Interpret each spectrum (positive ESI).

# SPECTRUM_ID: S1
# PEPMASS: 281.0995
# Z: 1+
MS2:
83.086 Th / 11 = C6H11+ (loss of C4H2N6O4),
101.096 Th / 7,
120.065 Th / 11 = C4H10NO3+ (loss of C6H3N5O),
136.062 Th / 100 = C5H6N5+ (loss of C5H7NO4),
162.041 Th / 80 = C6H4N5O+ (loss of C4H9NO3),
281.100 Th / 9 = C10H13N6O4+ precursor
Annotation: Tentatively 3-hydroxy-2-(7H-purin-6-ylcarbamoylamino)butanoic acid, CC(O)C(NC(=O)Nc1ncnc2nc[nH]c12)C(=O)O (C10H12N6O4, [M+H]+). tR 1.1 min.
Possible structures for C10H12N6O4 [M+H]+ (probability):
- 3-hydroxy-2-(7H-purin-6-ylcarbamoylamino)butanoic acid, CC(O)C(NC(=O)Nc1ncnc2nc[nH]c12)C(=O)O 0.66
- something else 0.34

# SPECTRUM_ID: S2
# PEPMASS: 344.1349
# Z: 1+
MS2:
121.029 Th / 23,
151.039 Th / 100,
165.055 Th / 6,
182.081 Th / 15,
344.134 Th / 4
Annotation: Neutral losses: C6H10O5 to 182.081. Ranked ion formulas (unconfirmed): C15H22NO8+ (85% of fragment height). The first would be C15H18O8 as [M+NH4]+. If C15H22NO8+: main product ions: 182.081 C9H12NO3+, 165.055 C9H9O3+, 151.039 C8H7O3+, 121.029 C7H5O2+. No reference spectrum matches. tR 1.0 min.

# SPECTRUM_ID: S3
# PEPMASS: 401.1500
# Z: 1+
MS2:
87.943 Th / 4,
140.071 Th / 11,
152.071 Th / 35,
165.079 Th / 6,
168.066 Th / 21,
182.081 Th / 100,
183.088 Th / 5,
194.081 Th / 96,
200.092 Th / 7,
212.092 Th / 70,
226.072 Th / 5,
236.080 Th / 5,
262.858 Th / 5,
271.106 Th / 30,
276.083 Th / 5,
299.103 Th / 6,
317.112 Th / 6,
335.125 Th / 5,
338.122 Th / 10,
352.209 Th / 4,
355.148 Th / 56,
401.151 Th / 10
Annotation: Fragments with one fitting formula: 168.066 C8H10NO3+, 152.071 C8H10NO2+, 140.071 C7H10NO2+. Ranked ion formulas (unconfirmed): C16H25N4O6S+ (80% of fragment height). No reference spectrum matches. tR 1.0 min.

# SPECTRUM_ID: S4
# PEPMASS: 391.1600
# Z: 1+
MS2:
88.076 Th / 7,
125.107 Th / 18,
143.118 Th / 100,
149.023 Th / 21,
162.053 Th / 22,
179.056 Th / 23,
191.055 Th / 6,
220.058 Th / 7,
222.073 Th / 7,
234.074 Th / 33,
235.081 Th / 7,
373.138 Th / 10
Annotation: Fragments with one fitting formula: 143.118 C7H15N2O+, 125.107 C7H13N2+, 88.076 C4H10NO+. No formula scored well. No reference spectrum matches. tR 1.4 min.

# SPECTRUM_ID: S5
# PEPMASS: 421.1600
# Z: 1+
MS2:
148.037 Th / 2,
162.053 Th / 4 = C7H9NNaO2+,
179.055 Th / 7 = C6H11O6+,
182.082 Th / 2,
188.068 Th / 2 = C9H11NNaO2+,
192.064 Th / 4 = C8H11NNaO3+,
204.063 Th / 2 = C9H11NNaO3+,
205.071 Th / 5 = C8H13O6+,
206.043 Th / 46 = C8H9NNaO4+,
208.058 Th / 15 = C8H11NNaO4+,
220.059 Th / 2,
221.066 Th / 17 = C8H13O7+,
222.074 Th / 16 = C9H13NNaO4+ (loss of C9H13NO4),
234.074 Th / 20 = C10H13NNaO4+ (loss of C8H13NO4),
341.111 Th / 7,
357.108 Th / 1,
361.138 Th / 6 = C16H22N2NaO6+ (loss of C2H4O2),
403.148 Th / 11 = C18H24N2NaO7+ (loss of H2O),
421.159 Th / 100 = C18H26N2NaO8+ precursor
Annotation: Best ion formula, uncertain: C18H26N2NaO8+. tR 1.6 min.

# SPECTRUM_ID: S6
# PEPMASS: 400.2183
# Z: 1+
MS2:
75.033 Th / 6,
85.029 Th / 100 = C4H5O2+,
86.032 Th / 27,
87.033 Th / 16,
87.044 Th / 29 = C4H7O2+,
89.060 Th / 41 = C4H9O2+,
97.028 Th / 63 = C5H5O2+,
98.032 Th / 15,
99.044 Th / 6 = C5H7O2+,
103.039 Th / 61 = C4H7O3+,
115.039 Th / 29 = C5H7O3+,
116.043 Th / 6,
127.039 Th / 47 = C6H7O3+,
128.043 Th / 7,
129.043 Th / 13,
133.050 Th / 31 = C5H9O4+,
133.086 Th / 26 = C6H13O3+,
135.054 Th / 13,
145.049 Th / 60 = C6H9O4+,
146.053 Th / 26,
147.054 Th / 27,
147.065 Th / 6 = C6H11O4+,
163.061 Th / 7 = C6H11O5+,
177.112 Th / 7 = C8H17O4+,
240.070 Th / 11,
240.126 Th / 6,
361.120 Th / 6,
385.206 Th / 14
Annotation: C16H34NO10+; most likely C16H30O10 as [M+NH4]+. No structure assigned. Class: Fatty Acyls. A better scan would help confirm this. tR 2.0 min.
Possible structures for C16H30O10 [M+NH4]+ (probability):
- CC(C)CCOC1OC(COC2OCC(O)C(O)C2O)C(O)C(O)C1O 0.08
- CCCCCOC1OC(COC2OCC(O)C(O)C2O)C(O)C(O)C1O (in silico) 0.06
- something else 0.86

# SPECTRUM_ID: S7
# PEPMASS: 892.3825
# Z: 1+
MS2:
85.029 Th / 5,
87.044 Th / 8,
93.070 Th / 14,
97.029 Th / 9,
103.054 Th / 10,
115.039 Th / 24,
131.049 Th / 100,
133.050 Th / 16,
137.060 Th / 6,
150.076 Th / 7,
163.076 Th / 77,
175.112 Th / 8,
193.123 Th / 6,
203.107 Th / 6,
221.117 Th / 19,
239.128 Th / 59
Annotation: Fragments with one fitting formula: 150.076 C5H12NO4+, 115.039 C5H7O3+, 103.054 C8H7+, 97.029 C5H5O2+, 93.070 C7H9+, 87.044 C4H7O2+, 85.029 C4H5O2+. No formula scored well. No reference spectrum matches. tR 1.7 min.

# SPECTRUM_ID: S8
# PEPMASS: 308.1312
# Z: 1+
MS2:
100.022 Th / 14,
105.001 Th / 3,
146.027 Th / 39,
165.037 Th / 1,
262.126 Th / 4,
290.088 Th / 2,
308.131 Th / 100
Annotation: Neutral losses: CH2O2 to 262.126. Ranked ion formulas (unconfirmed): C16H22NO3S+ (88% of fragment height). The first would be C16H21NO3S as [M+H]+. If C16H22NO3S+: fragment formulas: 262.126 C15H20NOS+, 146.027 C5H8NO2S+, 105.001 C3H5O2S+, 100.022 C4H6NS+. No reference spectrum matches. tR 1.9 min.

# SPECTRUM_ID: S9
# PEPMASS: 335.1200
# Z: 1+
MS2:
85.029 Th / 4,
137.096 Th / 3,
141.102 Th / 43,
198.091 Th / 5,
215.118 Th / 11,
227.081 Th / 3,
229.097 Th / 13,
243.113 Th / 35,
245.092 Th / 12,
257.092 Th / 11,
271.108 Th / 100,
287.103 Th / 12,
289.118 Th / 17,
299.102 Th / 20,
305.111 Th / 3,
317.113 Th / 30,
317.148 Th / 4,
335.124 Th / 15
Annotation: Fragments with one fitting formula: 141.102 C7H13N2O+. Ranked ion formulas (unconfirmed): C17H17F2N2O3+ (62% of fragment height). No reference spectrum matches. tR 1.4 min.

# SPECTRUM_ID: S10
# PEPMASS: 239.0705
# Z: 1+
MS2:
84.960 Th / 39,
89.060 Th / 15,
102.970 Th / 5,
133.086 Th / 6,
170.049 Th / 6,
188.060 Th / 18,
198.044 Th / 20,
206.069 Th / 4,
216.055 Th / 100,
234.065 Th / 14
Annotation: Reads as calcium adduct ion (CaC9H15N2O3+). tR 1.0 min.

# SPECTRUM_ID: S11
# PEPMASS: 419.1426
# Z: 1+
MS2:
148.037 Th / 8 = C6H7NNaO2+,
179.055 Th / 100 = C6H11O6+,
190.047 Th / 6 = C8H9NNaO3+,
192.063 Th / 19 = C8H11NNaO3+,
248.053 Th / 3,
249.061 Th / 54 = C9H13O8+ (loss of C9H11N2Na),
264.084 Th / 54 = C11H15NNaO5+ (loss of C7H9NO3),
300.108 Th / 9 = C13H18NO7+ (loss of C5H6NNaO),
360.130 Th / 9,
375.162 Th / 6,
419.143 Th / 76 = C18H24N2NaO8+ precursor
Annotation: Best ion formula, uncertain: C18H24N2NaO8+. Another ion of the same compound would help confirm this. tR 2.0 min.

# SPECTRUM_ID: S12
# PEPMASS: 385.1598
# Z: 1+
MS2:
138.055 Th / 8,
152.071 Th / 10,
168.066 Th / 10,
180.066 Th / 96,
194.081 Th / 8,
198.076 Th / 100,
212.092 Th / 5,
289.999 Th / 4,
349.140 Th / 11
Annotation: Fragments with one fitting formula: 168.066 C8H10NO3+, 152.071 C8H10NO2+, 138.055 C7H8NO2+. Ranked ion formulas (unconfirmed): C17H25N2O8+ (82% of fragment height). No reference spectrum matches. tR 1.0 min.

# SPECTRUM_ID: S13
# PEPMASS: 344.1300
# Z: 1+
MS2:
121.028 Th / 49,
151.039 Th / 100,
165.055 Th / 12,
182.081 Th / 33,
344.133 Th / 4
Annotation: Ranked ion formulas (unconfirmed): C19H19FNO4+ (97% of fragment height); C22H18NO3+ (88% of fragment height). If C19H19FNO4+: fragment formulas: 182.081 C9H12NO3+, 165.055 C9H9O3+, 151.039 C8H7O3+, 121.028 C7H5O2+. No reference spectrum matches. tR 0.9 min.

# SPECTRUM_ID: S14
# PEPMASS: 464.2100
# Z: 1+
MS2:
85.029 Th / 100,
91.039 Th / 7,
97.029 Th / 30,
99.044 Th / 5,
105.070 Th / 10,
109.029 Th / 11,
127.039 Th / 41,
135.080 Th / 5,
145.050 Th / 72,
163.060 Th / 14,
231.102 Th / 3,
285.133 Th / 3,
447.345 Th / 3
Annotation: Fragments with one fitting formula: 127.039 C6H7O3+, 109.029 C6H5O2+, 105.070 C8H9+, 97.029 C5H5O2+, 91.039 C3H7O3+, 85.029 C4H5O2+. Ranked ion formulas (unconfirmed): C24H34NO6S+ (95% of fragment height). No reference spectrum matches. tR 1.9 min.

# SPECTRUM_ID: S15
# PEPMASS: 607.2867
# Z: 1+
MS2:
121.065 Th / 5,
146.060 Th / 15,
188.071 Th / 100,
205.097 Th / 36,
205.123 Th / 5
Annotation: Fragments with one fitting formula: 121.065 C8H9O+. Ranked ion formulas (unconfirmed): C30H43N2O11+ (100% of fragment height). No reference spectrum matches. tR 1.4 min.

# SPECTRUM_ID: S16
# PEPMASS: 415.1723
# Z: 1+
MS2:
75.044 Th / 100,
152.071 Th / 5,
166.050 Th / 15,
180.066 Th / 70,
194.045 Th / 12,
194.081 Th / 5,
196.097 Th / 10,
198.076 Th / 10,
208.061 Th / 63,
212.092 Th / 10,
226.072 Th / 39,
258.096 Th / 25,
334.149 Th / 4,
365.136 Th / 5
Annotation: Neutral losses: C8H13NO5 to 212.092. Fragments with one fitting formula: 152.071 C8H10NO2+, 75.044 C3H7O2+. Ranked ion formulas (unconfirmed): C18H27N2O9+ (84% of fragment height). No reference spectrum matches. tR 1.5 min.

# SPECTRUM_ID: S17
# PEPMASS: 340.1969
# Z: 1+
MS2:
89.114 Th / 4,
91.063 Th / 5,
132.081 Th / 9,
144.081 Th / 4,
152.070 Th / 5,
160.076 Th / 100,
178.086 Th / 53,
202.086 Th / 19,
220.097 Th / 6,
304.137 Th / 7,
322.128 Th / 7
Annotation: Ranked ion formulas (unconfirmed): C14H30NO8+ (66% of fragment height). The first would be C14H26O8 as [M+NH4]+. If C14H30NO8+: main product ions: 178.086 C10H12NO2+, 160.076 C10H10NO+, 152.070 C8H10NO2+. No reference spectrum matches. tR 1.5 min.

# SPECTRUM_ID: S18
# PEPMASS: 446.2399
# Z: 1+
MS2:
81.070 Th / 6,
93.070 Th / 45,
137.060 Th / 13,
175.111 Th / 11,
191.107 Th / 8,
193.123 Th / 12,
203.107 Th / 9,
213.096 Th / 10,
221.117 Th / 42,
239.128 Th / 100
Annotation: Fragments with one fitting formula: 137.060 C8H9O2+, 93.070 C7H9+, 81.070 C6H9+. No formula scored well. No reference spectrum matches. tR 1.6 min.

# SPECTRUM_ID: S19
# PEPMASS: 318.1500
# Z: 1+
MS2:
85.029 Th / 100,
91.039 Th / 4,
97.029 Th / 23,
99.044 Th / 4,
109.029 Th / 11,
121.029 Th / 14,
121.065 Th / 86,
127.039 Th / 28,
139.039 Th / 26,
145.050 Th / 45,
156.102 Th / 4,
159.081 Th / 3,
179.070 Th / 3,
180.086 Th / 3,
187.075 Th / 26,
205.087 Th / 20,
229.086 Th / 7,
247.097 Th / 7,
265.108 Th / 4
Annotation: Fragments with one fitting formula: 139.039 C7H7O3+, 127.039 C6H7O3+, 121.065 C8H9O+, 109.029 C6H5O2+, 97.029 C5H5O2+, 85.029 C4H5O2+. No formula scored well. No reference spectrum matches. tR 1.3 min.

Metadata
Sample origin: Cucumis melo
Instrument: Q Exactive
This injection: material: leaf 6; treatment: Pseudomonas 3610
Title: bacterized plants
